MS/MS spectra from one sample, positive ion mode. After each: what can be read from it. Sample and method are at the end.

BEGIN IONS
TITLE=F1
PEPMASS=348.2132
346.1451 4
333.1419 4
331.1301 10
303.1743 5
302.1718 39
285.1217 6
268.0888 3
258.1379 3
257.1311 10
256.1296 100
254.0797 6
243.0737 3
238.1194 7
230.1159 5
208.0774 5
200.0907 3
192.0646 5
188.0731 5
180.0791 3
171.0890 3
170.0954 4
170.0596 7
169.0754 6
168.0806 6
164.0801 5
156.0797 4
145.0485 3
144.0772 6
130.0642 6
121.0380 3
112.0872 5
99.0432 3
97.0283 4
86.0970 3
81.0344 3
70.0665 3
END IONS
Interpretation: Mass differences fit C2H6O to 302.1718. Small ions: 144.0772 C5H10N3O2+. It comes off at 1.7 min.

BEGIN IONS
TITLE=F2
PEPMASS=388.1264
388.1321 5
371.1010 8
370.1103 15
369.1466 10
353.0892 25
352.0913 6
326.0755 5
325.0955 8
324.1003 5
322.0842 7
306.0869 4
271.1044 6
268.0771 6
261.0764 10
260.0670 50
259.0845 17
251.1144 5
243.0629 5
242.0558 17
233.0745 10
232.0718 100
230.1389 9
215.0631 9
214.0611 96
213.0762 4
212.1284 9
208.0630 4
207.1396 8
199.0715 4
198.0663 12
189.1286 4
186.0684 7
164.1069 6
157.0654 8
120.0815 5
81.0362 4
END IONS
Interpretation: Mass differences fit H2O + NH3 to 353.0892, C5H7NO3 to 259.0845. Small ions: 120.0815 C8H10N+. It comes off at 3.2 min.

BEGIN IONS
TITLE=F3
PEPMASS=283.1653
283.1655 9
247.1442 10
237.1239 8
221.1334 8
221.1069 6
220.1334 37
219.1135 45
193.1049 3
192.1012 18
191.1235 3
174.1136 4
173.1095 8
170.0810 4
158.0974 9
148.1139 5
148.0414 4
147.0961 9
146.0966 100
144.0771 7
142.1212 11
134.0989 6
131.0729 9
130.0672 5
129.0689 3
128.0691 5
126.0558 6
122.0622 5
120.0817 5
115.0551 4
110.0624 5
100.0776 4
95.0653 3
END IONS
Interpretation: Ion formula probably C14H23N2O4+. Confidence 0.70. It comes off at 1.7 min.
Peak formulas, by exact mass: 120.0817 C8H10N+ | 126.0558 C6H8NO2+ | 146.0966 C10H12N+ | 158.0974 C11H12N+ | 219.1135 C12H15N2O2+ (C2H8O2 lost) | 220.1334 C13H18NO2+ (CH5NO2 lost) | 237.1239 C12H17N2O3+ (C2H6O lost) | 247.1442 C14H19N2O2+ (2 H2O lost) | 283.1655 precursor

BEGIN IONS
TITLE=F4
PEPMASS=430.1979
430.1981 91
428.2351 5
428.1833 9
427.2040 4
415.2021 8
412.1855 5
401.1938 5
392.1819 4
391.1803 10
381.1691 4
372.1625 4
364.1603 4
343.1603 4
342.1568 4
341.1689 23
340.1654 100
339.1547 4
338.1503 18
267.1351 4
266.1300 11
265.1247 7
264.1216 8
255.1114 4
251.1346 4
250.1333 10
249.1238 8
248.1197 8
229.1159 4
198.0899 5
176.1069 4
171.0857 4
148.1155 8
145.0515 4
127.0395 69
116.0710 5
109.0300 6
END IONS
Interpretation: Mass differences fit C6H12O6 to 250.1333. Small ions: 127.0395 C6H7O3+, 116.0710 C5H10NO2+. It comes off at 3.0 min.

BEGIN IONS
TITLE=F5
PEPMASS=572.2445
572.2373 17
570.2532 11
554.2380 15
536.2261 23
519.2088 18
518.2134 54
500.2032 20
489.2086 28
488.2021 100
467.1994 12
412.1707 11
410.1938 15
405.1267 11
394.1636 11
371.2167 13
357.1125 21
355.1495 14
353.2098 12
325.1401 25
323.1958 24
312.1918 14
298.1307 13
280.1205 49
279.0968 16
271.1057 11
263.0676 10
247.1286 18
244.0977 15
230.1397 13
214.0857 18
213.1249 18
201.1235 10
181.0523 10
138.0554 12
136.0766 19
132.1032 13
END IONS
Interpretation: Mass differences fit 3 H2O to 518.2134. Small ions: 138.0554 C7H8NO2+. It comes off at 3.0 min.

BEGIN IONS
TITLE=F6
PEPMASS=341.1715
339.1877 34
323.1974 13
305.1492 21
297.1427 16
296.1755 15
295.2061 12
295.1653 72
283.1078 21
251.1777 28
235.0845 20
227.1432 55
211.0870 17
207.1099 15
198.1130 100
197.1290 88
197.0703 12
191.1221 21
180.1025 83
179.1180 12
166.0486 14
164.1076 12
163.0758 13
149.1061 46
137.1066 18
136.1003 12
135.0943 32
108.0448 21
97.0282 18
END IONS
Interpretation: C16H25N2O6+; most likely C16H24N2O6 as [M+H]+. No structure assigned. Confidence 0.86. It comes off at 2.8 min.
Structure candidates for C16H24N2O6 [M+H]+, most likely first: Miridesap, O=C(O)C1CCCN1C(=O)CCCCC(=O)N1CCCC1C(=O)O, p=26% | not listed, p=74%
Peak formulas, by exact mass: 97.0282 C5H5O2+ | 108.0448 C6H6NO+ | 163.0758 C10H11O2+ | 164.1076 C10H14NO+ | 179.1180 C10H15N2O+ | 180.1025 C10H14NO2+ | 197.1290 C10H17N2O2+ | 198.1130 C10H16NO3+ | 211.0870 C13H11N2O+ | 235.0845 C12H13NO4+• | 295.1653 C15H23N2O4+ (CH2O2 lost)

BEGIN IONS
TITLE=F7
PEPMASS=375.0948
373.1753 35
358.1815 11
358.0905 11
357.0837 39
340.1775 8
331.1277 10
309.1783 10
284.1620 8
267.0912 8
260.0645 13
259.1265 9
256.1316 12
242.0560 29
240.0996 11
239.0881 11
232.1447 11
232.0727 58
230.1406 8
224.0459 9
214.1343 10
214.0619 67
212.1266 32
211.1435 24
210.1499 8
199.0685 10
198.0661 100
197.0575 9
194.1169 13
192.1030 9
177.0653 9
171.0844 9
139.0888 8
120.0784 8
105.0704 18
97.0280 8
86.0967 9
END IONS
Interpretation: Mass differences fit H2O to 357.0837. Small ions: 105.0704 C8H9+, 86.0967 C5H12N+. Tentative formulas, best first: C16H15N4O7+, score 0.11. It comes off at 3.4 min.

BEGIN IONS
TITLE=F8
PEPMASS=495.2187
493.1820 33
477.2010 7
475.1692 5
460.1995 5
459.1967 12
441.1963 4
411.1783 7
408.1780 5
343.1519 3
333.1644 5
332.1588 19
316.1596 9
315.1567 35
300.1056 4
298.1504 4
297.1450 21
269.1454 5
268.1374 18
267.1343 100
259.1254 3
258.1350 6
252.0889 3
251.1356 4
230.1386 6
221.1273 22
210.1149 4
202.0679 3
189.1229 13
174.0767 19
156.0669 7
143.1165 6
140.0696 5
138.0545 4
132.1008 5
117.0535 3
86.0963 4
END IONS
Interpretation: C20H35N2O12+; most likely C20H34N2O12 as [M+H]+. No structure assigned. Confidence 0.76. It comes off at 1.6 min.
Peak formulas, by exact mass: 138.0545 C7H8NO2+ | 156.0669 C7H10NO3+ | 174.0767 C7H12NO4+ | 189.1229 C8H17N2O3+ | 230.1386 C11H20NO4+ | 258.1350 C12H20NO5+ | 267.1343 C13H19N2O4+ | 297.1450 C14H21N2O5+ | 315.1567 C14H23N2O6+ | 332.1588 C14H24N2O7+• | 411.1783 C19H27N2O8+ (CH8O4 lost)

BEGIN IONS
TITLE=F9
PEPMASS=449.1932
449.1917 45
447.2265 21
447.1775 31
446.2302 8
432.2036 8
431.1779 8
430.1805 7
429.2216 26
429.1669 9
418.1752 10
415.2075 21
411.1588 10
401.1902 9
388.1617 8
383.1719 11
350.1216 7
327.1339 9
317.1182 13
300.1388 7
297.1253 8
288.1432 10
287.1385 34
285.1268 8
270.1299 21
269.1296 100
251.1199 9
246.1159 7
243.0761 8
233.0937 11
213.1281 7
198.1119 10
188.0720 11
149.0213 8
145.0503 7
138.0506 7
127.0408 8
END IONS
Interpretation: Ion formula probably C22H29N2O8+. This scan alone may not settle the call. It comes off at 3.1 min.

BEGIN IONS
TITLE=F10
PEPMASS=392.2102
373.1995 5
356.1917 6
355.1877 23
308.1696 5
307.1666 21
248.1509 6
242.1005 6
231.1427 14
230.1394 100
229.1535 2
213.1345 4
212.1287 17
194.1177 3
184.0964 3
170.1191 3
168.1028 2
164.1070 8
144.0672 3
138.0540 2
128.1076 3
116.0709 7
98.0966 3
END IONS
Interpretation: Small ions: 164.1070 C10H14NO+, 116.0709 C5H10NO2+. It comes off at 1.8 min.

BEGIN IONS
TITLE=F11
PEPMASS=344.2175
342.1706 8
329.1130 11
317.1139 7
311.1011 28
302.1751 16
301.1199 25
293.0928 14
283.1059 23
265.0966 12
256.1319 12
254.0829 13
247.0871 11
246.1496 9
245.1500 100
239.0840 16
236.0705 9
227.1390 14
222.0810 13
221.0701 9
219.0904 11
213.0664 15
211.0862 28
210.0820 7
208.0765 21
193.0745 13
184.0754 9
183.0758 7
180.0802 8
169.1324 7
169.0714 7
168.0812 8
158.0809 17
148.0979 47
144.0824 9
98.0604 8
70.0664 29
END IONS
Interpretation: Ion formula probably C16H30N3O5+. This scan alone may not settle the call. Some main peaks are unassigned, so the spectrum may be mixed. It comes off at 3.0 min.

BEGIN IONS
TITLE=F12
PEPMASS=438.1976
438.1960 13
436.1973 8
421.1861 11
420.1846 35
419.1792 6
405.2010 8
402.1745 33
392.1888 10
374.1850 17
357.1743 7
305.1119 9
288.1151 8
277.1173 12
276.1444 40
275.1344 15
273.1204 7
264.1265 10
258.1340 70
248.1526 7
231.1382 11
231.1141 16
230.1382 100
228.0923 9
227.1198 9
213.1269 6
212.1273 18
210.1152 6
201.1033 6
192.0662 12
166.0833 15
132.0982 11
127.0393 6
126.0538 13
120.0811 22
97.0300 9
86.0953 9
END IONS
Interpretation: Mass differences fit C6H10O5 to 276.1444, C6H12O6 to 258.1340. Small ions: 127.0393 C6H7O3+, 120.0811 C8H10N+. Commonly read as 120.0811 (phenylalanine immonium), though other structures fit. It comes off at 3.1 min.

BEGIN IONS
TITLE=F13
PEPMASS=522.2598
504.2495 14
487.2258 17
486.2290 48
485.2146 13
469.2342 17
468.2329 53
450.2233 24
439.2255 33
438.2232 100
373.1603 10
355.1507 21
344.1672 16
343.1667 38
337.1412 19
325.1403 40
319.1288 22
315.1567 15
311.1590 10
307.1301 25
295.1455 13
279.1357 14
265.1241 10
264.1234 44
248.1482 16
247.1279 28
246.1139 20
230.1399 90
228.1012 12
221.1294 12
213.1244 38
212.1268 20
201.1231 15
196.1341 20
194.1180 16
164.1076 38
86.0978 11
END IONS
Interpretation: Mass differences fit H2O to 504.2495. Small ions: 164.1076 C10H14NO+. It comes off at 3.3 min.

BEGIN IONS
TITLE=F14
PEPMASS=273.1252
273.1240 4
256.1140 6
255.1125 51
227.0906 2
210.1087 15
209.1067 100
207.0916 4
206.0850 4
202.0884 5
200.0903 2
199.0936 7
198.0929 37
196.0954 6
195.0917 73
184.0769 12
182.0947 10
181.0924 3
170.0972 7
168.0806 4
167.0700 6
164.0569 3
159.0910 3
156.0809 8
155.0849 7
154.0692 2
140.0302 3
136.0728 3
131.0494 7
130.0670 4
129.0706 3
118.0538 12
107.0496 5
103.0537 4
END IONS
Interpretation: C15H17N2O3+; most likely C15H16N2O3 as [M+H]+. No structure assigned. It comes off at 3.1 min.

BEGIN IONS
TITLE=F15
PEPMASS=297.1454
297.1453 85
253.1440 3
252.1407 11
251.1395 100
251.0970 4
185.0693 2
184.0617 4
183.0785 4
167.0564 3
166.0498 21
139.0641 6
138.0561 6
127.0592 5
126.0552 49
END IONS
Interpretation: Ion formula probably C14H21N2O5+. Class: Carboxylic acids and derivatives. Confidence 0.81. It comes off at 3.2 min.
Peak formulas, by exact mass: 126.0552 C6H8NO2+ | 138.0561 C7H8NO2+ | 166.0498 C8H8NO3+ | 184.0617 C8H10NO4+ | 251.1395 C13H19N2O3+ (CH2O2 lost) | 297.1453 precursor

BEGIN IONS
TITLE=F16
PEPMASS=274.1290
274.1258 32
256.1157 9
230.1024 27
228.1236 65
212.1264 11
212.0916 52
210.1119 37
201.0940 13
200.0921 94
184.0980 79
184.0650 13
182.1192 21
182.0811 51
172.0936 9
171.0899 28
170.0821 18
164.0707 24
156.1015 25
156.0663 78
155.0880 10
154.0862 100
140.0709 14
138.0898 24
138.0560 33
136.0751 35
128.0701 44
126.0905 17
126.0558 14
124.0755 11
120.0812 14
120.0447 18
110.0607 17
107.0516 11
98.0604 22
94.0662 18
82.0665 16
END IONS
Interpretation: C12H20NO6+; most likely C12H19NO6 as [M+H]+. No structure assigned. Confidence 0.84. It comes off at 3.4 min.
Peak formulas, by exact mass: 94.0662 C6H8N+ | 98.0604 C5H8NO+ | 110.0607 C6H8NO+ | 120.0447 C7H6NO+ | 120.0812 C8H10N+ | 124.0755 C7H10NO+ | 126.0558 C6H8NO2+ | 128.0701 C6H10NO2+ | 136.0751 C8H10NO+ | 138.0560 C7H8NO2+ | 140.0709 C7H10NO2+ | 154.0862 C8H12NO2+ | 156.0663 C7H10NO3+ | 156.1015 C8H14NO2+ | 164.0707 C9H10NO2+ | 170.0821 C8H12NO3+ | 182.0811 C9H12NO3+ (C3H8O3 lost) | 184.0980 C9H14NO3+ (C3H6O3 lost) | 200.0921 C9H14NO4+ (C3H6O2 lost) | 212.0916 C10H14NO4+ (C2H6O2 lost) | 228.1236 C11H18NO4+ (CH2O2 lost) | 230.1024 C10H16NO5+ (C2H4O lost)

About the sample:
Source given for the study: food metagenome
Acquired on: maXis
Study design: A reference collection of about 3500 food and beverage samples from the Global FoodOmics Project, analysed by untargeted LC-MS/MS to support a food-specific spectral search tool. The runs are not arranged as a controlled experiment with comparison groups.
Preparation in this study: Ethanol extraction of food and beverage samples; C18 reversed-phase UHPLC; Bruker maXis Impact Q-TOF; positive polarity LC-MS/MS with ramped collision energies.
Sample metadata: method: C18 RP-UHPLC, Bruker maXis Impact Q-TOF, positive mode LC-MS/MS; material: food and beverage; extract: ethanol
Title: Global Foodomics dataset 3500
